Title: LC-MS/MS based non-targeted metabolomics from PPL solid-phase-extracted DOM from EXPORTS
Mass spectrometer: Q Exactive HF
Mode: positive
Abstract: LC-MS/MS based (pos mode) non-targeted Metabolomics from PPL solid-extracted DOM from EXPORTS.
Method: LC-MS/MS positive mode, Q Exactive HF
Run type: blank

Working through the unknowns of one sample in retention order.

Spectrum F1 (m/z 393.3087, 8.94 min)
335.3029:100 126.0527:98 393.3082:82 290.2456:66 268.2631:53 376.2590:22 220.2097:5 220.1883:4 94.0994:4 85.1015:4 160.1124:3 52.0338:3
Ion formula probably C21H42N2NaO3+.

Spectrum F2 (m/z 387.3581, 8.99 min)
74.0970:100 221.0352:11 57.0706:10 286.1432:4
Ion formula probably C22H47N2O3+. Confidence 0.62.
Peaks: 74.0970 C4H12N+ | 57.0706 C4H9+
Candidates for C22H43NO3 [M+NH4]+, with the chance of each: 18-(2-methylpropylamino)-18-oxooctadecanoic acid, CC(C)CNC(=O)CCCCCCCCCCCCCCCCC(=O)O (in silico) (12%) | 18-(butylamino)-18-oxooctadecanoic acid, CCCCNC(=O)CCCCCCCCCCCCCCCCC(=O)O (5%) | none of these (83%)

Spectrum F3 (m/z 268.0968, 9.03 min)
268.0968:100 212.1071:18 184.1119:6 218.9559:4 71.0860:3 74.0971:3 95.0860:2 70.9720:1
Ion formula probably C16H14NO3+. Class: Coumarins and derivatives. Confidence 0.83.
Peaks: 268.0968 C16H14NO3+ precursor | 212.1071 C14H14NO+ loss of C2O2 | 184.1119 C13H14N+ loss of C3O3
Candidates for C16H15NO4 [M+H-H2O]+, with the chance of each: Coumarin 343, O=C(O)c1cc2cc3c4c(c2oc1=O)CCCN4CCC3 (30%) | none of these (70%)
